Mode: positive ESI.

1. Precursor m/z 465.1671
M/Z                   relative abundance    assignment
86.097                46                    C5H12N+
101.060               20                    C5H9O2+
118.086               46                    C5H12NO2+
121.065               32                    C8H9O+
132.102               33                    C6H14NO2+
137.046               77
145.133               10                    C7H17N2O+
200.076               12                    C5H14NO7+
203.022               11
212.076               47                    C6H14NO7+
214.092               37                    C6H16NO7+
217.055               11                    C5H13O9+
221.033               20
226.092               30                    C7H16NO7+
227.201               11                    C14H27O2+
228.108               11                    C7H18NO7+
230.088               25                    C6H16NO8+
232.102               26
239.044               11
244.079               100                   C8H15NNaO6+
244.103               26                    C7H18NO8+
245.051               27                    C6H13O10+
262.095               59                    C13H14N2O4+•
286.112               11                    C9H20NO9+
289.076               26                    C8H17O11+
291.042               10                    C7H12N2NaO9+
298.096               12
302.109               30                    C9H20NO10+
304.088               31                    C8H18NO11+
304.122               15
316.125               16                    C10H22NO10+
317.071               58                    C9H17O12+
333.100               19
334.118               90
335.084               12
352.128               10
What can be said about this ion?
Best ion formula, uncertain: C16H30N2NaO12+. This scan alone may not settle the call. tR 0.3 min.

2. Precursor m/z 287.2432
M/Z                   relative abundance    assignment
100.076               100                   C5H10NO+
121.065               31                    C8H9O+
138.091               12                    C8H12NO+
171.149               82                    C9H19N2O+
172.153               3
269.233               4
287.243               16                    C14H31N4O2+ (precursor)
What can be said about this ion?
Tentatively N1,N12-Diacetylspermine, CC(=O)NCCCNCCCCNCCCNC(C)=O (C14H30N4O2, [M+H]+). tR 0.4 min.
Chance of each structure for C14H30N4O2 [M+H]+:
N1,N12-Diacetylspermine, CC(=O)NCCCNCCCCNCCCNC(C)=O (0.64)
other (0.36)

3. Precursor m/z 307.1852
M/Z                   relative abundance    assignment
70.065                9                     C4H8N+
84.081                39                    C5H10N+
86.096                20                    C5H12N+
126.091               50                    C7H12NO+
128.107               14                    C7H14NO+
130.086               7                     C6H12NO2+
132.102               8                     C6H14NO2+
145.133               11                    C7H17N2O+
157.133               4
161.048               3
163.028               4
164.107               7                     C10H14NO+
176.091               6                     C7H14NO4+
176.107               5                     C11H14NO+
189.043               5
194.118               3
207.054               10
217.038               5
217.056               3
223.144               100                   C12H19N2O2+ (loss of CH8O4)
224.147               5
231.071               6
235.047               3
235.144               7                     C13H19N2O2+ (loss of H8O4)
253.154               18                    C13H21N2O3+ (loss of 3 H2O)
271.165               11                    C13H23N2O4+ (loss of 2 H2O)
289.058               4
289.175               18                    C13H25N2O5+ (loss of H2O)
307.186               18                    C13H27N2O6+ (precursor)
Which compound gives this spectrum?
C13H27N2O6+; most likely C13H26N2O6 as [M+H]+. No structure assigned. tR 0.4 min.
Chance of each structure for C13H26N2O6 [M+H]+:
CC(=O)NCCCCCNCC(=O)C(O)C(O)C(O)CO (in silico) (0.18)
CC(=O)NCCCCCNC(C=O)C(O)C(O)C(O)CO (in silico) (0.03)
other (0.79)

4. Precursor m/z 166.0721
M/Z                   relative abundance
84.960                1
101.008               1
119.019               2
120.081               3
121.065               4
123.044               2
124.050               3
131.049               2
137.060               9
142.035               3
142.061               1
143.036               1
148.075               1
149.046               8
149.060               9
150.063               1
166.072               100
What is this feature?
The ion is C6H8N5O+. This scan alone may not settle the call. tR 0.4 min.

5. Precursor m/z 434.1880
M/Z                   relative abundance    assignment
70.065                9                     C4H8N+
72.081                23                    C4H10N+
84.081                4                     C5H10N+
86.096                5                     C5H12N+
110.096               3                     C7H12N+
112.039               6                     C5H6NO2+
112.112               6                     C7H14N+
121.065               18                    C8H9O+
127.086               19                    C6H11N2O+
129.139               4                     C7H17N2+
138.091               8                     C8H12NO+
151.086               4                     C8H11N2O+
159.059               5                     C6H11N2OS+
169.097               46                    C8H13N2O2+
183.113               5                     C9H15N2O2+
201.069               29
214.092               3
224.113               3
226.092               10
232.103               3
235.056               5
240.108               3                     C9H22NO2S2+
240.170               6                     C12H22N3O2+
244.103               5
257.197               5                     C12H25N4O2+
266.099               3                     C9H20N3O2S2+
272.142               5                     C12H22N3O2S+
302.108               3                     C14H16N5OS+
302.144               6                     C15H20N5S+
304.113               3
306.129               6                     C12H24N3O2S2+
323.156               13                    C12H27N4O2S2+
374.168               3                     C15H28N5O2S2+ (loss of C2H4O2)
392.178               4                     C15H30N5O3S2+ (loss of C2H2O)
416.179               7                     C17H30N5O3S2+ (loss of H2O)
434.189               100                   C17H32N5O4S2+ (precursor)
What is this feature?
C17H32N5O4S2+; most likely C17H31N5O4S2 as [M+H]+. No structure assigned. tR 0.4 min.

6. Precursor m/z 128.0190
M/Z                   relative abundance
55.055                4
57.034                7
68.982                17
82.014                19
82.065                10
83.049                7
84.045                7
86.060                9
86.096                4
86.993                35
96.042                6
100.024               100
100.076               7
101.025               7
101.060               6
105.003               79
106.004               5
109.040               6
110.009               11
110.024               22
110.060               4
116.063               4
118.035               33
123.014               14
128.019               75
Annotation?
Likely magnesium adduct ion: MgC3H6NO3+. tR 0.4 min.

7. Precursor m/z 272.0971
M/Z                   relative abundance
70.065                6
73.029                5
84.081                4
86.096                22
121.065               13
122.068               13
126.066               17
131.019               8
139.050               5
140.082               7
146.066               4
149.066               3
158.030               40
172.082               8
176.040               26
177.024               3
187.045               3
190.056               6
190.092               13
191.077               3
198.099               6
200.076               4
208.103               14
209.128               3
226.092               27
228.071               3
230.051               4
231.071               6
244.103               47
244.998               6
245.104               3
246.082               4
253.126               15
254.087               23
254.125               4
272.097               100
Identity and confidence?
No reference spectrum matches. No formula scored well. Mass differences fit H2O to 254.087, CO to 244.103, CH2O2 to 226.092. Small ions: 140.082 C6H10N3O+, 139.050 C6H7N2O2+, 126.066 C5H8N3O+, 86.096 C5H12N+, 84.081 C5H10N+, 73.029 C3H5O2+, 70.065 C4H8N+. Possible markers: 86.096 (leucine or isoleucine immonium). tR 0.4 min.

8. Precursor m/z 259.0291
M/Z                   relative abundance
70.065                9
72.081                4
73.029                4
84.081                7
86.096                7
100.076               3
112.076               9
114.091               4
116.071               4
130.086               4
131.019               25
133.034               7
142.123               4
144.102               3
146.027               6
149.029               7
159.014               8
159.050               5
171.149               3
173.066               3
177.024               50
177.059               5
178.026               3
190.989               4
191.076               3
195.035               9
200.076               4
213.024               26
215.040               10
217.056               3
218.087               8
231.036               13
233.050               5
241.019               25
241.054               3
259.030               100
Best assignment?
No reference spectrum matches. Ranked ion formulas (unconfirmed): C10H12ClN2O2S+ (score 0.78, explains 71%). The first would be C10H11ClN2O2S as [M+H]+. If C10H12ClN2O2S+: fragments: 241.019 C10H10ClN2OS+, 231.036 C9H12ClN2OS+, 215.040 C9H12ClN2S+, 213.024 C9H10ClN2S+, 177.024 C6H10ClN2S+, 146.027 C5H8NO2S+, 116.071 C5H10NO2+, 112.076 C6H10NO+, 100.076 C5H10NO+, 84.081 C5H10N+, 73.029 C3H5O2+, 72.081 C4H10N+, 70.065 C4H8N+. Mass differences fit H2O to 241.019, CO to 231.036, CO2 to 215.040, CH2O2 to 213.024. tR 0.4 min.

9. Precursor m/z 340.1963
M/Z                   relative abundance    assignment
72.081                3
86.096                89                    C5H12N+
87.044                7                     C4H7O2+
89.060                3
103.039               8                     C4H7O3+
121.065               7                     C8H9O+
126.055               4
132.102               100                   C6H14NO2+
133.105               3
138.055               14                    C7H8NO2+
145.133               9
163.096               15                    C7H15O4+
168.066               4                     C8H10NO3+
186.076               4
191.091               6                     C8H15O5+
204.086               5
209.102               12                    C8H17O6+
What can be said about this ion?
Best ion formula, uncertain: C14H30NO8+. tR 0.4 min.

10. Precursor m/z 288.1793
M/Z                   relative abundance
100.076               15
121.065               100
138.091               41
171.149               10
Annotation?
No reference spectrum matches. Ranked ion formulas (unconfirmed): C14H26NO5+ (score 0.19, explains 70%). Small ions: 171.149 C9H19N2O+, 138.091 C8H12NO+, 100.076 C5H10NO+. tR 0.4 min.

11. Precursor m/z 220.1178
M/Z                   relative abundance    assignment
72.045                8                     C3H6NO+
72.081                9                     C4H10N+
84.081                11                    C5H10N+
85.065                8                     C5H9O+
86.096                8                     C5H12N+
90.055                100                   C3H8NO2+
95.049                4                     C6H7O+
98.024                7                     C4H4NO2+
103.024               15
103.075               8                     C5H11O2+
104.024               4
116.034               16                    C4H6NO3+
121.034               6
124.076               13                    C7H10NO+ (loss of C2H8O4)
126.091               6                     C7H12NO+ (loss of C2H6O4)
130.065               5                     C9H8N+ (loss of H10O5)
142.086               7                     C7H12NO2+ (loss of C2H6O3)
144.102               25                    C7H14NO2+ (loss of C2H4O3)
147.050               25
148.051               8
149.047               4
156.102               5                     C8H14NO2+ (loss of CH2O2 + H2O)
157.076               6
158.060               8
165.061               9
173.066               13
174.067               4
175.086               11
184.097               23                    C9H14NO3+ (loss of 2 H2O)
191.076               44
192.078               17
193.074               6
202.107               28                    C9H16NO4+ (loss of H2O)
202.143               4
203.081               5
220.118               26                    C9H18NO5+ (precursor)
Which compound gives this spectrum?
Tentatively pantothenic acid, CC(C)(CO)C(O)C(=O)NCCC(=O)O or a related isomer (C9H17NO5, [M+H]+). tR 0.4 min.
Chance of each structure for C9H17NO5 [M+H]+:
pantothenic acid, CC(C)(CO)C(O)C(=O)NCCC(=O)O (0.25)
CC(C)(CO)C(O)C(=O)OCCC(N)=O (0.05)
other (0.70)

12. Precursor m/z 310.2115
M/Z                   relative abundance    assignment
72.081                11                    C4H10N+
86.096                8                     C5H12N+
113.107               7                     C6H13N2+
114.091               55                    C6H12NO+
116.071               5                     C5H10NO2+
120.081               5                     C8H10N+
121.065               40                    C8H9O+
131.118               40                    C6H15N2O+
132.102               6                     C6H14NO2+
138.091               12                    C8H12NO+
166.086               3
173.128               100                   C8H17N2O2+
174.132               3
264.123               3
What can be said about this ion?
Best ion formula, uncertain: C16H28N3O3+. This scan alone may not settle the call. tR 0.4 min.

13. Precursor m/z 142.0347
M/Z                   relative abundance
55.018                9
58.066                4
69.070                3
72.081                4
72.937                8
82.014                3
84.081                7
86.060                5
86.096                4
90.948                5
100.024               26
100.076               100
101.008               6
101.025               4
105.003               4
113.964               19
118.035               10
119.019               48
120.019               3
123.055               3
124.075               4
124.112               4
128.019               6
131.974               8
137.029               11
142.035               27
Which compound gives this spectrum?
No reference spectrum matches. No formula scored well. Mass differences fit C2H2O to 100.024. tR 0.4 min.

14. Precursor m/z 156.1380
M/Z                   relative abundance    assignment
55.055                9                     C4H7+
56.965                7
58.066                39                    C3H8N+ (loss of C6H10O)
69.070                11                    C5H9+ (loss of C4H9NO)
70.065                27                    C4H8N+ (loss of C5H10O)
72.081                22                    C4H10N+ (loss of C5H8O)
82.065                9                     C5H8N+ (loss of C4H10O)
84.081                18                    C5H10N+ (loss of C4H8O)
85.089                10
86.060                9                     C4H8NO+ (loss of C5H10)
86.084                13
86.096                13                    C5H12N+ (loss of C4H6O)
88.076                13                    C4H10NO+ (loss of C5H8)
96.081                20                    C6H10N+ (loss of C3H8O)
97.065                13                    C6H9O+ (loss of C3H9N)
97.076                8
98.096                12                    C6H12N+ (loss of C3H6O)
100.024               27
100.076               15                    C5H10NO+ (loss of C4H8)
105.003               9
110.071               64
110.096               8                     C7H12N+ (loss of C2H6O)
111.044               7
111.092               9
114.091               13                    C6H12NO+ (loss of C3H6)
115.087               8
118.035               10
128.019               14
133.034               42
138.091               8
138.128               12                    C9H16N+ (loss of H2O)
139.123               14
140.107               21                    C8H14NO+ (loss of CH4)
147.050               9
151.045               15
156.138               100                   C9H18NO+ (precursor)
Identity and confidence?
C9H18NO+; most likely C9H17NO as [M+H]+. No structure assigned. tR 0.4 min.

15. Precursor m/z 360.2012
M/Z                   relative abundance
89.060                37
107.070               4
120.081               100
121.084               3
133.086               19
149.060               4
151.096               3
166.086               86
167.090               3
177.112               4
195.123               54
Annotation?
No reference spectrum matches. Ranked ion formulas (unconfirmed): C17H30NO7+ (score 0.89, explains 90%). If C17H30NO7+: assigned ions: 195.123 C8H19O5+, 177.112 C8H17O4+, 166.086 C9H12NO2+, 89.060 C4H9O2+. tR 0.4 min.

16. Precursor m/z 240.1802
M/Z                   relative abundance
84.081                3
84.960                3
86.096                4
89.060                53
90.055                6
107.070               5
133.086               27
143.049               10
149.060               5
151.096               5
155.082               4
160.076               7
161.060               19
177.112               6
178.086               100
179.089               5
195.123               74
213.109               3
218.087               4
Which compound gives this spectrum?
The ion is C10H26NO5+. This scan alone may not settle the call. tR 0.4 min.

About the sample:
Sample origin: Homo sapiens
MS platform: Q Exactive
Study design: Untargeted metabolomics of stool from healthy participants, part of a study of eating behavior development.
Method: C18 RP-UHPLC, Q Exactive, positive mode
Material: stool
Clinical group: healthy
Extract: ethanol-water (9:1)
Title: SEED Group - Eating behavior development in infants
Tags: Metabolomics
